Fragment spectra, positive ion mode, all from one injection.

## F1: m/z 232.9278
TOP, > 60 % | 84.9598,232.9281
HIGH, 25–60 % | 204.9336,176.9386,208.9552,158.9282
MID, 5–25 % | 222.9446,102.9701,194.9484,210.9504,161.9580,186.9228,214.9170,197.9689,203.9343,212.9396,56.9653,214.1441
Reads as inorganic or metal-containing ion. Observed at 5.1 min.

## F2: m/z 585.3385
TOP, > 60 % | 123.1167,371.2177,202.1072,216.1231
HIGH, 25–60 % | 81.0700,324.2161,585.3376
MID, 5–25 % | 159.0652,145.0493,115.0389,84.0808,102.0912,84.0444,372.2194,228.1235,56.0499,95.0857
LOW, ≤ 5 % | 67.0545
Ion formula probably C29H49N2O10+. Observed at 5.1 min.
Assigned peaks: 56.0499 = C3H6N+; 67.0545 = C5H7+; 81.0700 = C6H9+; 84.0444 = C4H6NO+; 84.0808 = C5H10N+; 95.0857 = C7H11+; 102.0912 = C5H12NO+; 115.0389 = C5H7O3+; 123.1167 = C9H15+; 145.0493 = C6H9O4+; 159.0652 = C7H11O4+; 202.1072 = C9H16NO4+; 216.1231 = C10H18NO4+; 228.1235 = C11H18NO4+; 324.2161 = C18H30NO4+; 371.2177 = C18H31N2O6+; 585.3376 = precursor

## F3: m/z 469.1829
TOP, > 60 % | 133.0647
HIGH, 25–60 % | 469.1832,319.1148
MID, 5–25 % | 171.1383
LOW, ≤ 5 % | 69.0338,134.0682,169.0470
Ion formula probably C24H30NaO8+. Observed at 5.2 min.
Assigned peaks: 69.0338 = C4H5O+; 133.0647 = C9H9O+; 171.1383 = C10H19O2+; 319.1148 = C15H20NaO6+; 469.1832 = precursor

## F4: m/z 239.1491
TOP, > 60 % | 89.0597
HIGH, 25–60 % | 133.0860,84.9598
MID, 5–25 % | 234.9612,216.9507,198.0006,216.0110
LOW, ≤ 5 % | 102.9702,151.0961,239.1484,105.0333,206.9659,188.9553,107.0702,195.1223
[M+H]+ of C10H22O6, probably pentaethylene glycol, OCCOCCOCCOCCOCCO. Observed at 5.1 min.
Possible structures for C10H22O6 [M+H]+ (probability): 0.87 pentaethylene glycol, OCCOCCOCCOCCOCCO; 0.13 other
Assigned peaks: 89.0597 = C4H9O2+ from *CCOCCO; 133.0860 = C6H13O3+ from *CCOCCOCCO; 239.1484 = precursor

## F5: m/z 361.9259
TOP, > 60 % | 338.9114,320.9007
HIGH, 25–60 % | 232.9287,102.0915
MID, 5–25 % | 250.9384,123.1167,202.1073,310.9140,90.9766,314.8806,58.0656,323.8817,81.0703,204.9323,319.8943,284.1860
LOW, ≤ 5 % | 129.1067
Reads as inorganic or metal-containing ion. Observed at 5.1 min.

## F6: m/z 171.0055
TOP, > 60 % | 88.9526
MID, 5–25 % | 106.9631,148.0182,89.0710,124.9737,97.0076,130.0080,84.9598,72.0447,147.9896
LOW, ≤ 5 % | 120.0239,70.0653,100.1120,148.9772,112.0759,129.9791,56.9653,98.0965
No annotation. Observed at 5.1 min.

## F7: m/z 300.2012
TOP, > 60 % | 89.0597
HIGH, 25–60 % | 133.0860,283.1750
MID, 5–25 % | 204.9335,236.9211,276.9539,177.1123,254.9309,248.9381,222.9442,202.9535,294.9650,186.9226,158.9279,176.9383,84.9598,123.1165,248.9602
[M+NH4]+ of C12H26O7, probably Hexaethylene glycol, OCCOCCOCCOCCOCCOCCO. Observed at 5.1 min.
Possible structures for C12H26O7 [M+NH4]+ (probability): 0.80 Hexaethylene glycol, OCCOCCOCCOCCOCCOCCO; 0.20 other
Assigned peaks: 89.0597 = C4H9O2+ from *CCOCCO; 123.1165 = C9H15+; 133.0860 = C6H13O3+ from *CCOCCOCCO; 283.1750 = C12H27O7+ (NH3 lost)

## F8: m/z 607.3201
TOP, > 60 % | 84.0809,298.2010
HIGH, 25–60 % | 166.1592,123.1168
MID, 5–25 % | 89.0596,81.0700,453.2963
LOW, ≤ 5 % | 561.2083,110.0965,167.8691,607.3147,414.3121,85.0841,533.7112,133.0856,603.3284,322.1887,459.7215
Formula candidates: C35H47N2O5S+ 0.70. If right, neutral C35H46N2O5S, [M+H]+. Under C35H47N2O5S+: peaks explained: 298.2010 C16H28NO4+, 166.1592 C11H20N+, 123.1168 C9H15+, 84.0809 C5H10N+, 81.0700 C6H9+. Observed at 5.1 min.

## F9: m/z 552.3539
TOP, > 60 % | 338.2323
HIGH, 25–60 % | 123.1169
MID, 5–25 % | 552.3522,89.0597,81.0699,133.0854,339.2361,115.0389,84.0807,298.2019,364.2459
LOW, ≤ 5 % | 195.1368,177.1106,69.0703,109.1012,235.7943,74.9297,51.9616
Low-mass fragments fit 123.1169 C9H15+, 115.0389 C5H7O3+, 89.0597 C4H9O2+, 84.0807 C5H10N+, 81.0699 C6H9+. Observed at 5.2 min.

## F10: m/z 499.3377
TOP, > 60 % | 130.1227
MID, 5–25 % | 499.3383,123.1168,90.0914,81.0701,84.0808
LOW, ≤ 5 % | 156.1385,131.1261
Formula candidates: C26H47N2O7+ 0.67. Under C26H47N2O7+: fragments: 156.1385 C9H18NO+, 130.1227 C7H16NO+, 123.1168 C9H15+, 90.0914 C4H12NO+, 84.0808 C5H10N+, 81.0701 C6H9+. Observed at 5.2 min.

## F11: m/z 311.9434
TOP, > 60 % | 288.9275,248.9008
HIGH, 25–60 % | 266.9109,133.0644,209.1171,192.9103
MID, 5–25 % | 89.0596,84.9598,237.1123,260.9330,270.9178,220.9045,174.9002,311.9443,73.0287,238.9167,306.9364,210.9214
Reads as inorganic or metal-containing ion. Observed at 5.1 min.

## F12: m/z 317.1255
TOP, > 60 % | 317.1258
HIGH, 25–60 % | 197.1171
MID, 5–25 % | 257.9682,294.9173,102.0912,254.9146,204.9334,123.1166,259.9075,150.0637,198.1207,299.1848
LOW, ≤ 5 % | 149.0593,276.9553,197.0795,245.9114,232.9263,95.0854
Low-mass fragments fit 123.1166 C9H15+, 102.0912 C5H12NO+, 95.0854 C7H11+. Observed at 5.1 min.

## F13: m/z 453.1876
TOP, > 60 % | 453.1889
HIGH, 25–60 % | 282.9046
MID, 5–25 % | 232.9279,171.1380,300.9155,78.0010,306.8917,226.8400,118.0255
Ion formula probably C24H30NaO7+. Another ion of the same compound would help confirm this. Observed at 5.1 min.

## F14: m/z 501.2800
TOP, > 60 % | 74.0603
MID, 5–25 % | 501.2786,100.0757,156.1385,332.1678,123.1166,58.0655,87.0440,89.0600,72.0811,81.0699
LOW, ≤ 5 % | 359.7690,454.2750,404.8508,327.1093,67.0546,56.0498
Ion formula probably C24H41N2O9+. Another ion of the same compound would help confirm this. Observed at 5.1 min.
Assigned peaks: 58.0655 = C3H8N+; 72.0811 = C4H10N+; 74.0603 = C3H8NO+; 81.0699 = C6H9+; 87.0440 = C4H7O2+; 89.0600 = C4H9O2+; 100.0757 = C5H10NO+; 123.1166 = C9H15+; 156.1385 = C9H18NO+; 501.2786 = precursor

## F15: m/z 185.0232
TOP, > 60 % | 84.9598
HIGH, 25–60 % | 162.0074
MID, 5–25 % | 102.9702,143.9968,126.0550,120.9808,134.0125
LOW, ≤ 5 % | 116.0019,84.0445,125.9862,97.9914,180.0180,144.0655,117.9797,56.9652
Likely calcium adduct ion: CaC5H9N2O3+. Observed at 5.2 min.

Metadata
Acquired on: Q Exactive
Study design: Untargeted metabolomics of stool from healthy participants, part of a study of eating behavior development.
Method: C18 RP-UHPLC, Q Exactive, positive mode
Run type: blank
Study: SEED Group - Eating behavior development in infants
Tags: Metabolomics
